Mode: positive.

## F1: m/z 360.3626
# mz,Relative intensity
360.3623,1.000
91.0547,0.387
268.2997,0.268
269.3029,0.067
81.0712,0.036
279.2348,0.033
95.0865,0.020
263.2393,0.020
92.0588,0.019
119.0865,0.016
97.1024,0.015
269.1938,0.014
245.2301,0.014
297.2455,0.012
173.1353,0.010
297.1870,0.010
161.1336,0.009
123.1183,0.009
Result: Ion formula C25H46N+; adduct and structure open. This scan alone may not settle the call. Confidence 0.98. Retention time: 312 s.

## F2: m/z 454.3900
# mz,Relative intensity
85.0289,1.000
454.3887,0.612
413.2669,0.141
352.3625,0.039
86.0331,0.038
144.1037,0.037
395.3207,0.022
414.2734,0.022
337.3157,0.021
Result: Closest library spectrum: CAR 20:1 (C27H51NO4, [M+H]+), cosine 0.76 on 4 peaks; too weak to name it. Ranked ion formulas (unconfirmed): C27H52NO4+, score 0.44. Small ions: 85.0289 C4H5O2+. Retention time: 314 s.

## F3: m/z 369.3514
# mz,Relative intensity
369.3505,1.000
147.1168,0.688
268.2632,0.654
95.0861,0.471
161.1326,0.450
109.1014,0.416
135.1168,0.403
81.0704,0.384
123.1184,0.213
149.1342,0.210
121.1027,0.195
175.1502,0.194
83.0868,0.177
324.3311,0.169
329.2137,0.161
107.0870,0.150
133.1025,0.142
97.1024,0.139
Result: Mass differences fit CH3NO to 324.3311. Small ions: 161.1326 C12H17+, 135.1168 C10H15+, 109.1014 C8H13+, 95.0861 C7H11+, 81.0704 C6H9+. Retention time: 316 s.

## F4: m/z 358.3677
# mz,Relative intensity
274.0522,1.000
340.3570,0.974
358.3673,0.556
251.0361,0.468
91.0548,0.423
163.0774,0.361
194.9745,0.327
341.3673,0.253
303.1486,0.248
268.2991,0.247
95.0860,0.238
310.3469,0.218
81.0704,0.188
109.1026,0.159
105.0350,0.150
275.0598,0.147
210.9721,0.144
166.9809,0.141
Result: Small ions: 95.0860 C7H11+, 91.0548 C7H7+, 81.0704 C6H9+. Possible markers: 91.0548 (benzyl or tropylium). Retention time: 327 s.

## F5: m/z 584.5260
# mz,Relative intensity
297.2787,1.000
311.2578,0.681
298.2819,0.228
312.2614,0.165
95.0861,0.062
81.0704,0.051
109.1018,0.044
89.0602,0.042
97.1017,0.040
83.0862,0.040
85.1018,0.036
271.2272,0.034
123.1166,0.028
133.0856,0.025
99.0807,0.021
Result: Small ions: 95.0861 C7H11+, 81.0704 C6H9+. Retention time: 342 s.

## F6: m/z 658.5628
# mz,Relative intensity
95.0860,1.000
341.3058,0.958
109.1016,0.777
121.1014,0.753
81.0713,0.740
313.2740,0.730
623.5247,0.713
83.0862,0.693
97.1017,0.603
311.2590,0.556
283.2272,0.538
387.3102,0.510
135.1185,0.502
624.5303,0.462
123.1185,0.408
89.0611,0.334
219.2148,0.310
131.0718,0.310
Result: Tentative composition C38H76NO7+. Retention time: 345 s.

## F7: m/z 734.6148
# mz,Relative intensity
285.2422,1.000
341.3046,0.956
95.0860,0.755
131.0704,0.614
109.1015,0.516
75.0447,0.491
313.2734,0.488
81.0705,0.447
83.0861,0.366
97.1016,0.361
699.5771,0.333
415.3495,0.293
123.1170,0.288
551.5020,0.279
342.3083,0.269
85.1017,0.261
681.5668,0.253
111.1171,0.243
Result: Small ions: 109.1015 C8H13+, 95.0860 C7H11+, 83.0861 C6H11+, 81.0705 C6H9+, 75.0447 C3H7O2+. Retention time: 351 s.

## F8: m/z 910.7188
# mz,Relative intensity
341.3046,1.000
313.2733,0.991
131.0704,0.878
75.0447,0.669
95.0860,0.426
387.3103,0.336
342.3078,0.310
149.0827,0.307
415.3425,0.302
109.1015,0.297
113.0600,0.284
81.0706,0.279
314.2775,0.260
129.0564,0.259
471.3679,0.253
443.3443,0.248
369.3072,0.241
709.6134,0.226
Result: Small ions: 149.0827 C7H9N4+, 131.0704 C6H11O3+, 109.1015 C8H13+, 95.0860 C7H11+, 75.0447 C3H7O2+. Retention time: 352 s.

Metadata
Species: Homo sapiens
Acquired on: Q Exactive
Preparation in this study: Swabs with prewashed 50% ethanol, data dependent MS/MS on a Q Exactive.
Extract: 50% ethanol swab
Material: skin or object surface swab
Dataset: MS Group 4 Person 4.1 through 4.4
